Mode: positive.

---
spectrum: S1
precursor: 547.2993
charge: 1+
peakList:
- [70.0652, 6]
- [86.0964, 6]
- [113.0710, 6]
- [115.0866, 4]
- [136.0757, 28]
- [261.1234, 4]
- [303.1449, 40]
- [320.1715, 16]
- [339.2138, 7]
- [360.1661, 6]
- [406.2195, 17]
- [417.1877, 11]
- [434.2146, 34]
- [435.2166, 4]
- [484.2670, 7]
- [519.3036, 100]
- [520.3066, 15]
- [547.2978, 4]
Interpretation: Tentative formulas, best first: C27H44N2NaO8+ 0.20. Mass differences fit CO to 519.3036. By mass alone: 136.0757 C8H10NO+, 113.0710 C5H9N2O+, 86.0964 C5H12N+, 70.0652 C4H8N+. Commonly read as 136.0757 (tyrosine immonium), though other structures fit. It comes off at 147 s.

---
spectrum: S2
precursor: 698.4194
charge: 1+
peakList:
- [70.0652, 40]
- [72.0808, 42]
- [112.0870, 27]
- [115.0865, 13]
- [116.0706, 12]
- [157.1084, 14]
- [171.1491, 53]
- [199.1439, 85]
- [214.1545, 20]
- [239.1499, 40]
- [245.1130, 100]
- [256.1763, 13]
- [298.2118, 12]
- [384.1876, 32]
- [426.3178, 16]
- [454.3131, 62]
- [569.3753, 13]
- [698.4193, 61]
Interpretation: Ion formula probably C31H56N9O9+. It comes off at 147 s.
Peak formulas, by exact mass: 70.0652 = C4H8N+ | 72.0808 = C4H10N+ | 112.0870 = C5H10N3+ | 115.0865 = C5H11N2O+ | 116.0706 = C5H10NO2+ | 157.1084 = C6H13N4O+ | 171.1491 = C9H19N2O+ | 199.1439 = C10H19N2O2+ | 214.1545 = C10H20N3O2+ | 239.1499 = C11H19N4O2+ | 245.1130 = C10H17N2O5+ | 256.1763 = C11H22N5O2+ | 298.2118 = C15H28N3O3+ | 384.1876 = C16H26N5O6+ | 569.3753 = C26H49N8O6+ | 698.4193 = C31H56N9O9+ precursor

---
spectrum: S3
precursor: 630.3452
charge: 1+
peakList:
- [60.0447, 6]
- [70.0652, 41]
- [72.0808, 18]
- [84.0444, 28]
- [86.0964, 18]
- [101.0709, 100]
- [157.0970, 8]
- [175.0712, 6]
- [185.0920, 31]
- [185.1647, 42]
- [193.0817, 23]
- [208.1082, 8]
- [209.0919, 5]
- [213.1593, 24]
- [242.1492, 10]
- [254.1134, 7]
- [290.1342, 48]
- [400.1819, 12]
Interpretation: Ion formula probably C27H48N7O10+. This ion alone may not settle the call. It comes off at 148 s.
Peak formulas, by exact mass: 60.0447 = C2H6NO+ | 70.0652 = C4H8N+ | 72.0808 = C4H10N+ | 84.0444 = C4H6NO+ | 86.0964 = C5H12N+ | 101.0709 = C4H9N2O+ | 157.0970 = C7H13N2O2+ | 175.0712 = C6H11N2O4+ | 185.0920 = C8H13N2O3+ | 185.1647 = C10H21N2O+ | 193.0817 = C6H13N2O5+ | 208.1082 = C10H14N3O2+ | 209.0919 = C10H13N2O3+ | 213.1593 = C11H21N2O2+ | 242.1492 = C11H20N3O3+ | 254.1134 = C11H16N3O4+ | 290.1342 = C11H20N3O6+ | 400.1819 = C16H26N5O7+

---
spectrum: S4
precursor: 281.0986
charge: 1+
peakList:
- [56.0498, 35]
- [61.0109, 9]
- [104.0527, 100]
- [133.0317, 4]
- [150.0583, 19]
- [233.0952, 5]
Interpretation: [M+H]+ of C10H20N2O3S2; probably H-met-met-oh, CSCCC(N)C(=O)NC(CCSC)C(=O)O or a near isomer. Class: Carboxylic acids and derivatives. It comes off at 151 s.
Peak formulas, by exact mass: 56.0498 = C3H6N+ | 61.0109 = C2H5S+ | 104.0527 = C4H10NS+ | 133.0317 = C5H9O2S+ | 150.0583 = C5H12NO2S+ | 233.0952 = C9H17N2O3S+ (loss of CH4S)
Possible structures for C10H20N2O3S2 [M+H]+ (probability): H-met-met-oh, CSCCC(N)C(=O)NC(CCSC)C(=O)O: 0.78 | none of these: 0.22

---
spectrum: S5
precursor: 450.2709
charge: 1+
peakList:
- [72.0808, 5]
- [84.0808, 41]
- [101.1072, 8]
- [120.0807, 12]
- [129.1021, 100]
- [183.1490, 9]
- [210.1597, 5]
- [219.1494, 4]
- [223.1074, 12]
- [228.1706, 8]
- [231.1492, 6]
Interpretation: Ion formula probably C22H36N5O5+. It comes off at 151 s.
Peak formulas, by exact mass: 72.0808 = C4H10N+ | 84.0808 = C5H10N+ | 101.1072 = C5H13N2+ | 120.0807 = C8H10N+ | 129.1021 = C6H13N2O+ | 183.1490 = C10H19N2O+ | 210.1597 = C11H20N3O+ | 219.1494 = C13H19N2O+ | 223.1074 = C11H15N2O3+ | 228.1706 = C11H22N3O2+ | 231.1492 = C14H19N2O+

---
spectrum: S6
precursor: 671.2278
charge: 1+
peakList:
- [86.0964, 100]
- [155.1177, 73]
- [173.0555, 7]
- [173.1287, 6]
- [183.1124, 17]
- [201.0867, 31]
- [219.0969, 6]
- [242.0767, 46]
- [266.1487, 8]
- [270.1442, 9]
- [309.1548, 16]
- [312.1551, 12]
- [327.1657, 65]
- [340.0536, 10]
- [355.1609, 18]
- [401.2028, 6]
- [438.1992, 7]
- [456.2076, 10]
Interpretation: By mass alone: 173.1287 C8H17N2O2+, 173.0555 C6H9N2O4+, 155.1177 C8H15N2O+, 86.0964 C5H12N+. Commonly read as 86.0964 (leucine or isoleucine immonium), though other structures fit. It comes off at 152 s.

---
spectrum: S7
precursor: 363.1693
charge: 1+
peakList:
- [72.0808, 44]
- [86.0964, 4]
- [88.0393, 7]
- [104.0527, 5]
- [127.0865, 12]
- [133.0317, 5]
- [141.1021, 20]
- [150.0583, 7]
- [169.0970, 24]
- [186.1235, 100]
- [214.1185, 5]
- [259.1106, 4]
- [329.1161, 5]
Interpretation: [M+H]+ of C14H26N4O5S; a weak lead is Asn-Val-Met, CSCCC(NC(=O)C(NC(=O)C(N)CC(N)=O)C(C)C)C(=O)O or something close to it. It comes off at 153 s.
Peak formulas, by exact mass: 72.0808 = C4H10N+ | 86.0964 = C5H12N+ | 88.0393 = C3H6NO2+ | 104.0527 = C4H10NS+ | 127.0865 = C6H11N2O+ | 133.0317 = C5H9O2S+ | 141.1021 = C7H13N2O+ | 150.0583 = C5H12NO2S+ | 169.0970 = C8H13N2O2+ | 186.1235 = C8H16N3O2+ | 214.1185 = C9H16N3O3+ | 259.1106 = C11H19N2O3S+
Possible structures for C14H26N4O5S [M+H]+ (probability): Asn-Val-Met, CSCCC(NC(=O)C(NC(=O)C(N)CC(N)=O)C(C)C)C(=O)O: 0.60 | none of these: 0.40

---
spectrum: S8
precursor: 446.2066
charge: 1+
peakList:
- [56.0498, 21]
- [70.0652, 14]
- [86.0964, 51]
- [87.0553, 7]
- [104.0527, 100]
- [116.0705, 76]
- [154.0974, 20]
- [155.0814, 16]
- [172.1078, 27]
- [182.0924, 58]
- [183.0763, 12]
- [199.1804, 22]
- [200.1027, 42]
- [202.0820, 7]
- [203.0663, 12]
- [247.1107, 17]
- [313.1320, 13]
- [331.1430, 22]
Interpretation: Ion formula probably C18H32N5O6S+. It comes off at 153 s.
Peak formulas, by exact mass: 56.0498 = C3H6N+ | 70.0652 = C4H8N+ | 86.0964 = C5H12N+ | 87.0553 = C3H7N2O+ | 104.0527 = C4H10NS+ | 116.0705 = C5H10NO2+ | 154.0974 = C7H12N3O+ | 155.0814 = C7H11N2O2+ | 172.1078 = C7H14N3O2+ | 182.0924 = C8H12N3O2+ | 183.0763 = C8H11N2O3+ | 199.1804 = C11H23N2O+ | 200.1027 = C8H14N3O3+ | 202.0820 = C7H12N3O4+ | 203.0663 = C7H11N2O5+ | 247.1107 = C10H19N2O3S+ | 313.1320 = C13H21N4O3S+ | 331.1430 = C13H23N4O4S+

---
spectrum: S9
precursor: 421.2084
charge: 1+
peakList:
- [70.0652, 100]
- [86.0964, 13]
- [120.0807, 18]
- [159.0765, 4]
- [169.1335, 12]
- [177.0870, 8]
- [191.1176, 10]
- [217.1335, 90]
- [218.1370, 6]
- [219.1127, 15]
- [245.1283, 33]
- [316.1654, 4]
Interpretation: C20H29N4O6+; most likely C20H28N4O6 as [M+H]+. No structure assigned. It comes off at 154 s.
Peak formulas, by exact mass: 70.0652 = C4H8N+ | 86.0964 = C5H12N+ | 120.0807 = C8H10N+ | 159.0765 = C6H11N2O3+ | 169.1335 = C9H17N2O+ | 177.0870 = C6H13N2O4+ | 191.1176 = C11H15N2O+ | 217.1335 = C13H17N2O+ | 219.1127 = C12H15N2O2+ | 245.1283 = C14H17N2O2+ | 316.1654 = C17H22N3O3+

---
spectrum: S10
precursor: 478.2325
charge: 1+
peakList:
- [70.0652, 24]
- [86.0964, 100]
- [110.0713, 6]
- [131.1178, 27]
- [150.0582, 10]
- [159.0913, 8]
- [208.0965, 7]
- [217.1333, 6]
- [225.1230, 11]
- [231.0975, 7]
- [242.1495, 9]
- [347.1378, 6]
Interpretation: C19H36N5O7S+; most likely C19H35N5O7S as [M+H]+. No structure assigned. Class: Polypeptides. This scan alone may not settle the call. It comes off at 154 s.
Peak formulas, by exact mass: 70.0652 = C4H8N+ | 86.0964 = C5H12N+ | 110.0713 = C5H8N3+ | 131.1178 = C6H15N2O+ | 150.0582 = C5H12NO2S+ | 159.0913 = C10H11N2+ | 208.0965 = C11H14NO3+ | 217.1333 = C13H17N2O+ | 225.1230 = C11H17N2O3+ | 231.0975 = C9H15N2O5+ | 242.1495 = C11H20N3O3+ | 347.1378 = C13H23N4O5S+

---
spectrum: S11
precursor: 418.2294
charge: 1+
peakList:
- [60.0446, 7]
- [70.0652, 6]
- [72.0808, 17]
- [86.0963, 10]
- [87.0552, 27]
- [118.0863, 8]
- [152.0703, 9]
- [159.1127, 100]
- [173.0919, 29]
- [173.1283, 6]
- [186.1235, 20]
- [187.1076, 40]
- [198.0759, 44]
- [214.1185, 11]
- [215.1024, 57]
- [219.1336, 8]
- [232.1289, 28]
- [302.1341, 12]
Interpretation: Ion formula probably C17H32N5O7+. It comes off at 155 s.
Peak formulas, by exact mass: 60.0446 = C2H6NO+ | 70.0652 = C4H8N+ | 72.0808 = C4H10N+ | 86.0963 = C5H12N+ | 87.0552 = C3H7N2O+ | 118.0863 = C5H12NO2+ | 152.0703 = C8H10NO2+ | 159.1127 = C7H15N2O2+ | 173.0919 = C7H13N2O3+ | 173.1283 = C8H17N2O2+ | 186.1235 = C8H16N3O2+ | 187.1076 = C8H15N2O3+ | 198.0759 = C9H12NO4+ | 214.1185 = C9H16N3O3+ | 215.1024 = C9H15N2O4+ | 219.1336 = C9H19N2O4+ | 232.1289 = C9H18N3O4+ | 302.1341 = C12H20N3O6+
Possible structures for C17H31N5O7 [M+H]+ (probability): CC(C)C(NC(=O)CNC(=O)CNC(=O)C(NC(=O)C(N)CO)C(C)C)C(=O)O (in silico): 0.05 | CC(C)C(NC(=O)C(CC(N)=O)NC(=O)C(NC(=O)C(N)CO)C(C)C)C(=O)O (in silico): 0.03 | CC(C)C(NC(=O)C(N)CO)C(=O)NC(C(=O)NC(CC(N)=O)C(=O)O)C(C)C (in silico): 0.03 | none of these: 0.89

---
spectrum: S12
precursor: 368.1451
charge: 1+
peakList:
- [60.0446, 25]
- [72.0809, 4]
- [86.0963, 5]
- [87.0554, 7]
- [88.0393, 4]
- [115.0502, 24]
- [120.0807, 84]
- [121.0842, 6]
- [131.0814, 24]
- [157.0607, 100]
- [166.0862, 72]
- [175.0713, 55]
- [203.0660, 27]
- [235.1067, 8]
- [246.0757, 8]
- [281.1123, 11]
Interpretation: [M+H]+ of C16H21N3O7; probably Ser-Asp-Phe, NC(CO)C(=O)NC(CC(=O)O)C(=O)NC(Cc1ccccc1)C(=O)O or a near isomer. It comes off at 156 s.
Peak formulas, by exact mass: 60.0446 = C2H6NO+ | 72.0809 = C4H10N+ | 86.0963 = C5H12N+ | 87.0554 = C3H7N2O+ | 88.0393 = C3H6NO2+ | 115.0502 = C4H7N2O2+ | 120.0807 = C8H10N+ | 131.0814 = C5H11N2O2+ | 157.0607 = C6H9N2O3+ | 166.0862 = C9H12NO2+ | 175.0713 = C6H11N2O4+ | 203.0660 = C7H11N2O5+ | 235.1067 = C12H15N2O3+ | 246.0757 = C13H12NO4+ | 281.1123 = C13H17N2O5+ (loss of C3H5NO2)
Possible structures for C16H21N3O7 [M+H]+ (probability): Ser-Asp-Phe, NC(CO)C(=O)NC(CC(=O)O)C(=O)NC(Cc1ccccc1)C(=O)O: 0.71 | none of these: 0.29

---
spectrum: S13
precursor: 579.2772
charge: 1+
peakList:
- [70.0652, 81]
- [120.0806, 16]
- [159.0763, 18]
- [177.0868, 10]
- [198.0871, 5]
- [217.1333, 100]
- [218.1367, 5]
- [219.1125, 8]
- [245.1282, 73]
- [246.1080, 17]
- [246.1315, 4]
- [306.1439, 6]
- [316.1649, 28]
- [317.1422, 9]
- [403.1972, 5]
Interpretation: C26H39N6O9+; most likely C26H38N6O9 as [M+H]+. No structure assigned. It comes off at 156 s.
Peak formulas, by exact mass: 70.0652 = C4H8N+ | 120.0806 = C8H10N+ | 159.0763 = C6H11N2O3+ | 177.0868 = C6H13N2O4+ | 198.0871 = C8H12N3O3+ | 217.1333 = C13H17N2O+ | 219.1125 = C12H15N2O2+ | 245.1282 = C14H17N2O2+ | 246.1080 = C9H16N3O5+ | 306.1439 = C15H20N3O4+ | 316.1649 = C17H22N3O3+ | 317.1422 = C7H21N6O8+
Possible structures for C26H38N6O9 [M+H]+ (probability): CC(O)C(NC(=O)CNC(=O)C(NC(=O)CNC(=O)C(Cc1ccccc1)NC(=O)C1CCCN1)C(C)O)C(=O)O (in silico): 0.09 | CC(O)C(NC(=O)C(NC(=O)CNC(=O)CNC(=O)C1CCCN1C(=O)C(N)Cc1ccccc1)C(C)O)C(=O)O (in silico): 0.03 | CC(O)C(N)C(=O)NC(CC(N)=O)C(=O)N1CCCC1C(=O)NC(Cc1ccccc1)C(=O)NC(C(=O)O)C(C)O (in silico): 0.03 | none of these: 0.85

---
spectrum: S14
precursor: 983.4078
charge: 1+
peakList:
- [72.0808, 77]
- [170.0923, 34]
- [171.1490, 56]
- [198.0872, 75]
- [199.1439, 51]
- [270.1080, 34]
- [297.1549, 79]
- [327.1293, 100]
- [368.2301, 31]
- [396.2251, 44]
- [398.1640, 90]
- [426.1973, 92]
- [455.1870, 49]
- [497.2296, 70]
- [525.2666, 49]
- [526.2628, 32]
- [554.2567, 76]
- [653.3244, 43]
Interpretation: By mass alone: 171.1490 C9H19N2O+, 170.0923 C7H12N3O2+, 72.0808 C4H10N+. It comes off at 157 s.

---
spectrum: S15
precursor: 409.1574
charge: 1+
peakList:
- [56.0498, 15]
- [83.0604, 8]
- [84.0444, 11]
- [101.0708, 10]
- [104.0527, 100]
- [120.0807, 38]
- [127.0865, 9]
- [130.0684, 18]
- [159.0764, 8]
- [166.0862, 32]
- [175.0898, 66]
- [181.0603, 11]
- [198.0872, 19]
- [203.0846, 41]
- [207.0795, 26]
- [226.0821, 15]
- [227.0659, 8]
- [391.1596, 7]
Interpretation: C15H29N4O5S2+; most likely C15H28N4O5S2 as [M+H]+. No structure assigned. It comes off at 157 s.
Peak formulas, by exact mass: 56.0498 = C3H6N+ | 83.0604 = C4H7N2+ | 84.0444 = C4H6NO+ | 101.0708 = C4H9N2O+ | 104.0527 = C4H10NS+ | 120.0807 = C8H10N+ | 127.0865 = C6H11N2O+ | 130.0684 = C6H12NS+ | 159.0764 = C6H11N2O3+ | 166.0862 = C9H12NO2+ | 175.0898 = C7H15N2OS+ | 181.0603 = C8H9N2O3+ | 198.0872 = C8H12N3O3+ | 203.0846 = C8H15N2O2S+ | 226.0821 = C9H12N3O4+ | 227.0659 = C9H11N2O5+

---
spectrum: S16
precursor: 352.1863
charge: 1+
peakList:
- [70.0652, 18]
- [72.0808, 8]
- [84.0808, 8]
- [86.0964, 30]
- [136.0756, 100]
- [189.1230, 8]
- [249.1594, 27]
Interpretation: [M+H]+ of C17H25N3O5; a weak lead is Tyr-Leu-Gly, CC(C)CC(NC(=O)C(N)Cc1ccc(O)cc1)C(=O)NCC(=O)O or something close to it. It comes off at 158 s.
Peak formulas, by exact mass: 70.0652 = C4H8N+ | 72.0808 = C4H10N+ | 84.0808 = C5H10N+ | 86.0964 = C5H12N+ | 136.0756 = C8H10NO+ | 189.1230 = C8H17N2O3+ | 249.1594 = C14H21N2O2+
Possible structures for C17H25N3O5 [M+H]+ (probability): Tyr-Leu-Gly, CC(C)CC(NC(=O)C(N)Cc1ccc(O)cc1)C(=O)NCC(=O)O: 0.40 | Tyr-Ile-Gly, CCC(C)C(NC(=O)C(N)Cc1ccc(O)cc1)C(=O)NCC(=O)O: 0.11 | none of these: 0.49

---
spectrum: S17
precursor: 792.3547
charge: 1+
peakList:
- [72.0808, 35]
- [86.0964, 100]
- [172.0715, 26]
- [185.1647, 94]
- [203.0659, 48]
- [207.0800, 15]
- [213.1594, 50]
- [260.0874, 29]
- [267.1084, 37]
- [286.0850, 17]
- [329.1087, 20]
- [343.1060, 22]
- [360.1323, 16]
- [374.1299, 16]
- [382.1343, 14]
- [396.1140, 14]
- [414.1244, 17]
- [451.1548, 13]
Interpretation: By mass alone: 172.0715 C6H10N3O3+, 86.0964 C5H12N+, 72.0808 C4H10N+. Commonly read as 86.0964 (leucine or isoleucine immonium), though other structures fit. It comes off at 159 s.

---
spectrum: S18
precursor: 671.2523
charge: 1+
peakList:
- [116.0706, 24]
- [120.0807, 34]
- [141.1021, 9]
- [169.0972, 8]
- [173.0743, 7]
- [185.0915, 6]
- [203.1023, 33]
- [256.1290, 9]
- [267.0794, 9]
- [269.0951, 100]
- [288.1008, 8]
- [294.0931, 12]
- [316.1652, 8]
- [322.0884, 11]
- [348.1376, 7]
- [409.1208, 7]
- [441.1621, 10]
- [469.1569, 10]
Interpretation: Ion formula probably C27H39N6O14+. This ion alone may not settle the call. It comes off at 159 s.
Peak formulas, by exact mass: 116.0706 = C5H10NO2+ | 120.0807 = C8H10N+ | 141.1021 = C7H13N2O+ | 169.0972 = C8H13N2O2+ | 185.0915 = C8H13N2O3+ | 203.1023 = C8H15N2O4+ | 256.1290 = C11H18N3O4+ | 294.0931 = C9H16N3O8+ | 316.1652 = C17H22N3O3+ | 322.0884 = C10H16N3O9+ | 409.1208 = C13H21N4O11+ | 441.1621 = C18H25N4O9+ | 469.1569 = C19H25N4O10+

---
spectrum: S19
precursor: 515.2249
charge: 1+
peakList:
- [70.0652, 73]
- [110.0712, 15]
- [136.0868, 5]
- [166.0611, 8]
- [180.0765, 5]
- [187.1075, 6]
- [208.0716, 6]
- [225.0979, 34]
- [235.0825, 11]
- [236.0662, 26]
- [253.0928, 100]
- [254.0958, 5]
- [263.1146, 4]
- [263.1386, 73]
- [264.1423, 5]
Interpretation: Tentative formulas, best first: C24H31N6O7+ 0.26. By mass alone: 110.0712 C5H8N3+, 70.0652 C4H8N+. Commonly read as 70.0652 (proline immonium), though other structures fit. It comes off at 159 s.

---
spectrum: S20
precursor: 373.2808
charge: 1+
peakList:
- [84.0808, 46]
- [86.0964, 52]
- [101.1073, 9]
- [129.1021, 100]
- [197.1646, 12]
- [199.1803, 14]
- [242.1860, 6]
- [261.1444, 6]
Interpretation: C18H37N4O4+; most likely C18H36N4O4 as [M+H]+. No structure assigned. It comes off at 159 s.
Peak formulas, by exact mass: 84.0808 = C5H10N+ | 86.0964 = C5H12N+ | 101.1073 = C5H13N2+ | 129.1021 = C6H13N2O+ | 197.1646 = C11H21N2O+ | 199.1803 = C11H23N2O+ | 242.1860 = C12H24N3O2+
Possible structures for C18H36N4O4 [M+H]+ (probability): Lys-Leu-Leu, CC(C)CC(NC(=O)C(CC(C)C)NC(=O)C(N)CCCCN)C(=O)O: 0.08 | Lys-Leu-Ile, CCC(C)C(NC(=O)C(CC(C)C)NC(=O)C(N)CCCCN)C(=O)O: 0.04 | Lys-Ile-Leu, CCC(C)C(NC(=O)C(N)CCCCN)C(=O)NC(CC(C)C)C(=O)O: 0.04 | Lys-Ile-Ile, CCC(C)C(NC(=O)C(NC(=O)C(N)CCCCN)C(C)CC)C(=O)O: 0.04 | none of these: 0.80

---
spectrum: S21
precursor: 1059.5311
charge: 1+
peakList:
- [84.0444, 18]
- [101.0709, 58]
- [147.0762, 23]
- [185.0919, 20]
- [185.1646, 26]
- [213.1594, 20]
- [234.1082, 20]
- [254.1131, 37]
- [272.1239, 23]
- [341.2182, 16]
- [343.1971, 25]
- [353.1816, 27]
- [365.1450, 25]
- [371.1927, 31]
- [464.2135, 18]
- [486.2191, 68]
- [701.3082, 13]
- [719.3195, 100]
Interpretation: By mass alone: 147.0762 C5H11N2O3+, 101.0709 C4H9N2O+, 84.0444 C4H6NO+. Commonly read as 84.0444 (glutamate or glutamine fragment), though other structures fit. It comes off at 160 s.

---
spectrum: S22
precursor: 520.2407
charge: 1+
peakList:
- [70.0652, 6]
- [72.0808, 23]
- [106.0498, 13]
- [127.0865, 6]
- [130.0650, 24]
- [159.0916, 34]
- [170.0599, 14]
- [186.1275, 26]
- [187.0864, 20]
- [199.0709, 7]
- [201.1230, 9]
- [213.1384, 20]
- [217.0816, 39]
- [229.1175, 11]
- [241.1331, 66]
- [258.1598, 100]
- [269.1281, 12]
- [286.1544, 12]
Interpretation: Ion formula probably C24H34N5O8+. Class: Polypeptides. It comes off at 161 s.
Peak formulas, by exact mass: 70.0652 = C4H8N+ | 72.0808 = C4H10N+ | 106.0498 = C3H8NO3+ | 127.0865 = C6H11N2O+ | 130.0650 = C9H8N+ | 159.0916 = C10H11N2+ | 170.0599 = C11H8NO+ | 186.1275 = C13H16N+ | 187.0864 = C11H11N2O+ | 199.0709 = C8H11N2O4+ | 201.1230 = C9H17N2O3+ | 213.1384 = C14H17N2+ | 217.0816 = C8H13N2O5+ | 229.1175 = C10H17N2O4+ | 241.1331 = C15H17N2O+ | 258.1598 = C15H20N3O+ | 269.1281 = C16H17N2O2+ | 286.1544 = C16H20N3O2+

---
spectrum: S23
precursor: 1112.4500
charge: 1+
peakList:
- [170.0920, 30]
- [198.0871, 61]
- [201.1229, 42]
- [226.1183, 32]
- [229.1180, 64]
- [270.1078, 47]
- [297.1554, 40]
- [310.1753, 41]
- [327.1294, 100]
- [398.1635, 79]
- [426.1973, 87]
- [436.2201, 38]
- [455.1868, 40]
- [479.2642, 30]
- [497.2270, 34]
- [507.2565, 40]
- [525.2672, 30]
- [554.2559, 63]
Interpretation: By mass alone: 170.0920 C7H12N3O2+. It comes off at 162 s.

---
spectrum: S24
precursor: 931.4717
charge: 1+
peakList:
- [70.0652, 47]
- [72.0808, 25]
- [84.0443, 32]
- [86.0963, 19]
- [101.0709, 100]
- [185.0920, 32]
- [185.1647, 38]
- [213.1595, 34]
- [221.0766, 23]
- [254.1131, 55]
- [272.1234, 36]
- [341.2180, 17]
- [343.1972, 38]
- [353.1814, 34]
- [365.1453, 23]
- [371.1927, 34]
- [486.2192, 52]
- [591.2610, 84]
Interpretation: By mass alone: 101.0709 C4H9N2O+, 86.0963 C5H12N+, 84.0443 C4H6NO+, 72.0808 C4H10N+, 70.0652 C4H8N+. Commonly read as 86.0963 (leucine or isoleucine immonium), 84.0443 (glutamate or glutamine fragment), 70.0652 (proline immonium), though other structures fit. It comes off at 162 s.

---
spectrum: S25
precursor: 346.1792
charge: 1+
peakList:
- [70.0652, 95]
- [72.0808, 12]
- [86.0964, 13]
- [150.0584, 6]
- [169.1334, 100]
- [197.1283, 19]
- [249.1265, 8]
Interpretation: [M+H]+ of C15H27N3O4S; probably Pro-Val-Met, CSCCC(NC(=O)C(NC(=O)C1CCCN1)C(C)C)C(=O)O or a near isomer. Class: Carboxylic acids and derivatives. It comes off at 163 s.
Peak formulas, by exact mass: 70.0652 = C4H8N+ | 72.0808 = C4H10N+ | 86.0964 = C5H12N+ | 150.0584 = C5H12NO2S+ | 169.1334 = C9H17N2O+ | 197.1283 = C10H17N2O2+ | 249.1265 = C10H21N2O3S+ (loss of C5H7NO)
Possible structures for C15H27N3O4S [M+H]+ (probability): Pro-Val-Met, CSCCC(NC(=O)C(NC(=O)C1CCCN1)C(C)C)C(=O)O: 0.72 | none of these: 0.28

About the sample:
Source given for the study: Mammalia
Acquired on: Q Exactive
Preparation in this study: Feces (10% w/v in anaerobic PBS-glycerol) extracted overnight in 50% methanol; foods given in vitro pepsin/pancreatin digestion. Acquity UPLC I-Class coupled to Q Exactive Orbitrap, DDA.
Material: in vitro digested food
Extract: 50% methanol
Method: LC-MS/MS, Q Exactive, DDA
Title: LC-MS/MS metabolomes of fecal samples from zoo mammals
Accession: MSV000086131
